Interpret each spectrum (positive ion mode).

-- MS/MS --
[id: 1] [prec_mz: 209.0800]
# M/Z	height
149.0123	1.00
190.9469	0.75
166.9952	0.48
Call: Best ion formula, uncertain: C11H13O4+. This scan alone may not settle the call. Much of the strong signal is not assigned to this ion. Elutes at 1526 s.

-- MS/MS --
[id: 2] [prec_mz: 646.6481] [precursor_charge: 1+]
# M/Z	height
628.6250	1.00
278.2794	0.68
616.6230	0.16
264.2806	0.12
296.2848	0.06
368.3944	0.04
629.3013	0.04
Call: Composition C43H84NO2+; not identified further. This scan alone may not settle the call. Much of the strong signal is not assigned to this ion. Elutes at 1529 s.

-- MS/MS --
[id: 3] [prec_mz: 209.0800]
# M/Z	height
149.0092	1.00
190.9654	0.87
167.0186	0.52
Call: Best ion formula, uncertain: C11H13O4+. Much of the strong signal is not assigned to this ion. Elutes at 1536 s.

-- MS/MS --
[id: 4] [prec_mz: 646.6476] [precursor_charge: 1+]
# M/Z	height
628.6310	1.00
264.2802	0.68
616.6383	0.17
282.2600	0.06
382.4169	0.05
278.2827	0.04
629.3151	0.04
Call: Best ion formula, uncertain: C43H84NO2+. This scan alone may not settle the call. Elutes at 1538 s.

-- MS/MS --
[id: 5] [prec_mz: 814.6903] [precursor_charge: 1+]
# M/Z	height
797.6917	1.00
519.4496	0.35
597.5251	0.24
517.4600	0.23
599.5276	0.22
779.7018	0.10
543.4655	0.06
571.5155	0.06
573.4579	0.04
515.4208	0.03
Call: Best ion formula, uncertain: C51H92NO6+. Elutes at 1539 s.

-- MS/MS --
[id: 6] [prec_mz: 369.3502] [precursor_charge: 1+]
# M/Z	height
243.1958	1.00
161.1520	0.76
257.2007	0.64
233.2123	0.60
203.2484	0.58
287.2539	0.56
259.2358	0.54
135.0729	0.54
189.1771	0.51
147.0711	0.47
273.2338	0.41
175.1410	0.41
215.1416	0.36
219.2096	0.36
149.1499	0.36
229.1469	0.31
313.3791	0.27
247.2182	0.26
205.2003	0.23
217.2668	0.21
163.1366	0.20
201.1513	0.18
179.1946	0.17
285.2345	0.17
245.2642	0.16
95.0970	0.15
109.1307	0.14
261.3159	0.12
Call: Composition C27H45+; not identified further. This scan alone may not settle the call. Much of the strong signal is not assigned to this ion. Elutes at 1542 s.

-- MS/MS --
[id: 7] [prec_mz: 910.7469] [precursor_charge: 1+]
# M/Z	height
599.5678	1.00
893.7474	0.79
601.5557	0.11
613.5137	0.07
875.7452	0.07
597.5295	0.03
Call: Best ion formula, uncertain: C57H100NO7+. This scan alone may not settle the call. Elutes at 1546 s.

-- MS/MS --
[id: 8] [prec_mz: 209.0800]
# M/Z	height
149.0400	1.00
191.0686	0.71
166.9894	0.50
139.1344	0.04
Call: C11H13O4+; most likely C11H12O4 as [M+H]+. No structure assigned. Much of the strong signal is not assigned to this ion. Elutes at 1548 s.

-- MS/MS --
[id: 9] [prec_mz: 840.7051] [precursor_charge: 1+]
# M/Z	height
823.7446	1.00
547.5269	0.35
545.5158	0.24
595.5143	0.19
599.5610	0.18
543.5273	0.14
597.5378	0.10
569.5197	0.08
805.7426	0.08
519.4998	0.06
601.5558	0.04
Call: Best ion formula, uncertain: C53H94NO6+. Elutes at 1551 s.

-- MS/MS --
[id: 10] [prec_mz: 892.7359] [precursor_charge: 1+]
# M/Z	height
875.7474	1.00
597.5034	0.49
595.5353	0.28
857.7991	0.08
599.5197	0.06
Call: Best ion formula, uncertain: C57H98NO6+. This scan alone may not settle the call. Much of the strong signal is not assigned to this ion. Elutes at 1555 s.

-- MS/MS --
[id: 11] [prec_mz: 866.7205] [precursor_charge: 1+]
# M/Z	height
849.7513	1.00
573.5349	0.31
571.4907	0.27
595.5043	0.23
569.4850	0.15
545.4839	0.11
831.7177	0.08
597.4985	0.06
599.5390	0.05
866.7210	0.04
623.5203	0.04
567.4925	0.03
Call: Best ion formula, uncertain: C55H96NO6+. Elutes at 1558 s.

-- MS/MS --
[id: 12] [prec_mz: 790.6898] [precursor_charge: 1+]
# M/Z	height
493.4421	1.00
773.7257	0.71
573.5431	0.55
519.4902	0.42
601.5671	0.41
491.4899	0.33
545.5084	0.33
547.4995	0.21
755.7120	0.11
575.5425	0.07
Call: Composition C49H92NO6+; not identified further. This scan alone may not settle the call. Elutes at 1560 s.

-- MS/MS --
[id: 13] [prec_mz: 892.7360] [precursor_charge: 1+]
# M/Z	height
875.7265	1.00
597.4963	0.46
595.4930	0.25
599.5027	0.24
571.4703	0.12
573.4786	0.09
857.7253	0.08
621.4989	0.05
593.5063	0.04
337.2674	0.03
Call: Composition C57H98NO6+; not identified further. Class: Glycerolipids. Elutes at 1563 s.
Peak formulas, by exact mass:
  571.4703 C37H63O4+
  595.4930 C36H67O6+
  599.5027 C39H67O4+

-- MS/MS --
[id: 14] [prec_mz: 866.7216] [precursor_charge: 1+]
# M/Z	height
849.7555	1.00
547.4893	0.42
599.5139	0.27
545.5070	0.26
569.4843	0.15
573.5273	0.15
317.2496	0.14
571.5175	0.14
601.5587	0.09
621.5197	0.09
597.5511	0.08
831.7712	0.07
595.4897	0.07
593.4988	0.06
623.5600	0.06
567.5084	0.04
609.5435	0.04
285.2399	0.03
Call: Best ion formula, uncertain: C55H96NO6+. Elutes at 1566 s.

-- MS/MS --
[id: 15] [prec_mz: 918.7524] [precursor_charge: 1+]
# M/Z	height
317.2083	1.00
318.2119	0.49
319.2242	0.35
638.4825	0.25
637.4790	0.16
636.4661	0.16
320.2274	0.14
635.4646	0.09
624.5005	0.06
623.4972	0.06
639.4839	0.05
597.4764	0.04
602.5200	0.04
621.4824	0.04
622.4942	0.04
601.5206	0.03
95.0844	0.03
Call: Best ion formula, uncertain: C59H100NO6+. Elutes at 1570 s.

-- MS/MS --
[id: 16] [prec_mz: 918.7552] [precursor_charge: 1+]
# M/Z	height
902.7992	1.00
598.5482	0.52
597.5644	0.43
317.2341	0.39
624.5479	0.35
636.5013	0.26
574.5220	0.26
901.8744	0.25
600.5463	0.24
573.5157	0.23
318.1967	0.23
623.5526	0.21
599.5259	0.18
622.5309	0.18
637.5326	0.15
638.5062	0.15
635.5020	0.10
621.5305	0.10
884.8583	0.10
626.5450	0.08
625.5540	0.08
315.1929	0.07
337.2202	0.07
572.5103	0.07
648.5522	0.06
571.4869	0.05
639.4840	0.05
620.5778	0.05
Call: Composition C59H100NO6+; not identified further. This scan alone may not settle the call. Elutes at 1580 s.

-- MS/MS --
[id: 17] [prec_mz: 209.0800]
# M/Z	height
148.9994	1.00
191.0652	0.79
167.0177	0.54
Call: C11H13O4+; most likely C11H12O4 as [M+H]+. No structure assigned. Much of the strong signal is not assigned to this ion. Elutes at 1584 s.

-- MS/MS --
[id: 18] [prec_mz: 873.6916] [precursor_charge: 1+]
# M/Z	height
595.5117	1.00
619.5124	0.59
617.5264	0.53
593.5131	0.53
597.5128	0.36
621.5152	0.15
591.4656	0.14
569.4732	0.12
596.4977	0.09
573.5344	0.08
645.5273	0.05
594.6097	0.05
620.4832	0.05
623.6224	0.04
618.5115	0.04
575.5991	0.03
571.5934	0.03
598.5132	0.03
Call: Composition C55H94NaO6+; not identified further. This scan alone may not settle the call. Elutes at 1586 s.

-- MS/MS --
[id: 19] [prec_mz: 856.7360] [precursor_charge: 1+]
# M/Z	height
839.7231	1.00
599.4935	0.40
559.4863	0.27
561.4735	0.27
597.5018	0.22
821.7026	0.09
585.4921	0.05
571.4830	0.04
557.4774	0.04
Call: Composition C54H98NO6+; not identified further. Much of the strong signal is not assigned to this ion. Elutes at 1593 s.

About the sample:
Species: Homo sapiens
Instrument: LTQ Velos ETD
Preparation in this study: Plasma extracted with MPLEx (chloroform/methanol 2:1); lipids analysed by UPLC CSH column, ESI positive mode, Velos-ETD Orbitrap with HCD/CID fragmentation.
Material: blood plasma
Clinical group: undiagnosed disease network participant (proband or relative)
Method: LC-MS/MS lipidomics, positive mode
Study: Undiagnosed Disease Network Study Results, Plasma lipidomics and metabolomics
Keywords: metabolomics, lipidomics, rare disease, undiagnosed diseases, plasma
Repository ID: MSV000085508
